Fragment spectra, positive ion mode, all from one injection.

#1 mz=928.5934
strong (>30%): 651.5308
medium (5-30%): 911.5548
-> Tentatively the lipid PI 40:6 (C49H83O13P, [M+NH4]+). Estimated probability 0.58. RT = 5.8 min

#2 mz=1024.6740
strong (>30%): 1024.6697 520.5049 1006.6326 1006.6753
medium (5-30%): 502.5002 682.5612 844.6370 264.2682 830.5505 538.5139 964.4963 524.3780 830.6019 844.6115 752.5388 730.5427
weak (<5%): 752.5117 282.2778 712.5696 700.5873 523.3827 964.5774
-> Ion formula probably C52H98NO18+. RT = 5.8 min

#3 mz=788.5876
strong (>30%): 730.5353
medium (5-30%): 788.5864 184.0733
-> Ion formula probably C42H83N3O8P+. Estimated probability 0.58. RT = 5.7 min.
Annotated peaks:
184.0733 C5H15NO4P+
730.5353 C40H77NO8P+ loss of C2H6N2
788.5864 C42H83N3O8P+ precursor
Structure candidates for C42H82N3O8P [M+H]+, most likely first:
CCCCCCCCCCCCCCCC(=O)OCC(COP(=O)([O-])OCC[N+](C)(C)C)OC(=O)CCCCCCCCCCCCC1(CCCC)N=N1: 0.14
CCCCCCCCCCCCCCCCCC(=O)OCC(COP(=O)([O-])OCC[N+](C)(C)C)OC(=O)CCCCCCCCCCC1(CCCC)N=N1: 0.05
CCCCCCCCCCCCCCCCCC(=O)OCC(COP(=O)([O-])OCC[N+](C)(C)C)OC(=O)CCCCC1(CCCCCCCCCC)N=N1: 0.03
something else: 0.78

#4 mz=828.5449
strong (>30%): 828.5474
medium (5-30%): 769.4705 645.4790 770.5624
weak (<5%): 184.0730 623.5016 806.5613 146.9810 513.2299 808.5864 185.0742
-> Ion formula C46H80NNaO8P+; adduct and structure open. RT = 6.3 min

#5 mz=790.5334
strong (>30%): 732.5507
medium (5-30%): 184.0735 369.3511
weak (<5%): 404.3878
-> Ion formula probably C43H78NNaO8P+. This scan alone may not settle the call. RT = 6.1 min

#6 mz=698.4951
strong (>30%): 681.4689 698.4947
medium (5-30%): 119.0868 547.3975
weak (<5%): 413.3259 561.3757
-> Ion formula probably C42H68NO7+. Estimated probability 0.58. RT = 6.2 min.
Annotated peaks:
119.0868 C9H11+
413.3259 C24H45O5+
547.3975 C33H55O6+ loss of C9H13NO
681.4689 C42H65O7+ loss of NH3
698.4947 C42H68NO7+ precursor
Structure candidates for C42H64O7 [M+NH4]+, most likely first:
CCCCCCCCCCCCCCCCCC(=O)OCC(O)C1OC(c2ccc(C)c(C)c2)OC2COC(c3ccc(C)c(C)c3)OC21: 0.14
something else: 0.86

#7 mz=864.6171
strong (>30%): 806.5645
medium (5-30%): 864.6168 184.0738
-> Probably Hex2Cer 34:1;O2, C46H87NO13, as [M+H]+. The selected precursor is its M+2 isotope peak. Estimated probability 0.72. RT = 6.0 min

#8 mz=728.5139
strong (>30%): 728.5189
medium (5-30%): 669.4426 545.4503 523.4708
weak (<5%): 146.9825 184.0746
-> Ion C38H76NNaO8P+, likely [M+Na]+ of C38H76NO8P; structure open. Likely class: Glycerophospholipids. Estimated probability 0.75. RT = 6.1 min.
Annotated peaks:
146.9825 C2H5NaO4P+
669.4426 C35H67NaO8P+ loss of C3H9N
728.5189 C38H76NNaO8P+ precursor

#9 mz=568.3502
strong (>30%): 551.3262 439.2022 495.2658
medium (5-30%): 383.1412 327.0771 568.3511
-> Ion C34H51NO4P+, likely [M+NH4]+ of C34H47O4P; structure open. Estimated probability 0.90. RT = 5.8 min.
Annotated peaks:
327.0771 C18H16O4P+
383.1412 C22H24O4P+ loss of C12H27N
439.2022 C26H32O4P+ loss of C8H19N
495.2658 C30H40O4P+ loss of C4H11N
551.3262 C34H48O4P+ loss of NH3
568.3511 C34H51NO4P+ precursor
Structure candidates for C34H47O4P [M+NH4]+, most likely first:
bis(2,4-ditert-butylphenyl) phenyl phosphate, CC(C)(C)c1ccc(OP(=O)(Oc2ccccc2)Oc2ccc(C(C)(C)C)cc2C(C)(C)C)c(C(C)(C)C)c1: 0.22
CC(C)(C)c1ccc(OP(=O)(Oc2ccc(C(C)(C)C)cc2)Oc2ccc(C(C)(C)C)cc2C(C)(C)C)cc1 (in silico): 0.12
something else: 0.66

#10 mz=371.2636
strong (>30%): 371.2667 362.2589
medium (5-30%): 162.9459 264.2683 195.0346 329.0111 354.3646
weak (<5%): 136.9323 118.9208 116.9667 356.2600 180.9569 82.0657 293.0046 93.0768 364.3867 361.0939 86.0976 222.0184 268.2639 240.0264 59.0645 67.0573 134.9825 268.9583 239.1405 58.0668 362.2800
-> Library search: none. No confident formula. Small ions: 86.0976 C5H12N+, 82.0657 C5H8N+. RT = 5.9 min

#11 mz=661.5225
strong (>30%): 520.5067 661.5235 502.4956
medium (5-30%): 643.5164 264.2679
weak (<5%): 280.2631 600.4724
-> Probably PE-Cer 34:1;O2, C36H73N2O6P, as [M+H]+. Estimated probability 0.73. RT = 6.0 min.
Annotated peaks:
264.2679 C18H34N+
280.2631 C18H34NO+
502.4956 C34H64NO+ loss of C2H10NO5P
520.5067 C34H66NO2+ loss of C2H8NO4P
600.4724 C34H67NO5P+ loss of C2H7NO
643.5164 C36H72N2O5P+ loss of H2O
661.5235 C36H74N2O6P+ precursor

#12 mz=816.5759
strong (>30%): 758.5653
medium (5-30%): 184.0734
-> Probably PC O-40:8, C48H82NO7P, as [M+H]+. Estimated probability 0.73. RT = 6.6 min.
Annotated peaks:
184.0734 C5H15NO4P+

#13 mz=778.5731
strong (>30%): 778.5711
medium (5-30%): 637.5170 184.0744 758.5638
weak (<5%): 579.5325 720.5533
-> Ion formula probably C45H81NO7P+. This scan alone may not settle the call. Estimated probability 0.63. RT = 6.5 min.
Annotated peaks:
579.5325 C37H71O4+ loss of C8H10NO3P
778.5711 C45H81NO7P+ precursor

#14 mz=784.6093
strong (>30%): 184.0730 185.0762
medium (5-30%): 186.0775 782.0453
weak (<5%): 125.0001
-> Ion C45H87NO7P+, likely [M+H]+ of C45H86NO7P; structure open. This scan alone may not settle the call. Estimated probability 0.76. RT = 6.3 min.
Annotated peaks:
125.0001 C2H6O4P+
184.0730 C5H15NO4P+

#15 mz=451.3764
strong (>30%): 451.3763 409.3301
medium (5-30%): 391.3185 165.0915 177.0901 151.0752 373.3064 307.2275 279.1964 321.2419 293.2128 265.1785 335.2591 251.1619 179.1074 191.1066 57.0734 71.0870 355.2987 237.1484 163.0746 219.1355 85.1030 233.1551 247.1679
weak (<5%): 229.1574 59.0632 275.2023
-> Ion formula probably C28H51O4+. This scan alone may not settle the call. Estimated probability 0.73. RT = 5.6 min.
Annotated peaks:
151.0752 C9H11O2+
163.0746 C10H11O2+
165.0915 C10H13O2+
177.0901 C11H13O2+
179.1074 C11H15O2+
191.1066 C12H15O2+
229.1574 C16H21O+
233.1551 C15H21O2+
237.1484 C14H21O3+
247.1679 C16H23O2+
265.1785 C16H25O3+ loss of C12H26O
279.1964 C17H27O3+ loss of C11H24O
293.2128 C18H29O3+ loss of C10H22O
307.2275 C19H31O3+ loss of C9H20O
321.2419 C20H33O3+ loss of C8H18O
335.2591 C21H35O3+ loss of C7H16O
355.2987 C25H39O+ loss of C3H12O3
391.3185 C25H43O3+ loss of C3H8O
409.3301 C25H45O4+ loss of C3H6
451.3763 C28H51O4+ precursor

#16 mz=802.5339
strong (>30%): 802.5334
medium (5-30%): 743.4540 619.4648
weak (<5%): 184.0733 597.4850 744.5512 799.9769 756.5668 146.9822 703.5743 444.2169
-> Ion formula probably C44H78NNaO8P+. Likely class: Glycerophospholipids. Estimated probability 0.87. RT = 5.9 min.
Annotated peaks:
146.9822 C2H5NaO4P+
802.5334 C44H78NNaO8P+ precursor

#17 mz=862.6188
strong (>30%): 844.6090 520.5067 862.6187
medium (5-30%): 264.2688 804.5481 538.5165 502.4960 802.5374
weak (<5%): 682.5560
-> Tentatively the lipid Hex2Cer 34:1;O2 (C46H87NO13, [M+H]+). Estimated probability 0.67. RT = 6.0 min.
Annotated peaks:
264.2688 C18H34N+
502.4960 C34H64NO+
520.5067 C34H66NO2+
538.5165 C34H68NO3+
804.5481 C42H78NO13+ loss of C4H10
844.6090 C46H86NO12+ loss of H2O
862.6187 C46H88NO13+ precursor

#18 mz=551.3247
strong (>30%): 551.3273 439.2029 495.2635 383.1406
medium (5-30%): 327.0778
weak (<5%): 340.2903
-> Tentatively bis(2,4-ditert-butylphenyl) phenyl phosphate, CC(C)(C)c1ccc(OP(=O)(Oc2ccccc2)Oc2ccc(C(C)(C)C)cc2C(C)(C)C)c(C(C)(C)C)c1 (C34H47O4P, [M+H]+). Likely class: Organic phosphoric acids and derivatives. Estimated probability 0.55. RT = 5.8 min.
Annotated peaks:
327.0778 C18H16O4P+
383.1406 C22H24O4P+ loss of C12H24
439.2029 C26H32O4P+ loss of C8H16
495.2635 C30H40O4P+ loss of C4H8
551.3273 C34H48O4P+ precursor
Structure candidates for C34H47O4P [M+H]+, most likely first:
bis(2,4-ditert-butylphenyl) phenyl phosphate, CC(C)(C)c1ccc(OP(=O)(Oc2ccccc2)Oc2ccc(C(C)(C)C)cc2C(C)(C)C)c(C(C)(C)C)c1: 0.55
something else: 0.45

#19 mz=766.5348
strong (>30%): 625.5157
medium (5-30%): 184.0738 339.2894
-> Ion formula C43H77NO8P+; adduct and structure open. RT = 6.5 min

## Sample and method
Species: Homo sapiens
Sample metadata: clinical group: bipolar disorder (type I); material: fasted plasma; method: positive mode QTOF
Project: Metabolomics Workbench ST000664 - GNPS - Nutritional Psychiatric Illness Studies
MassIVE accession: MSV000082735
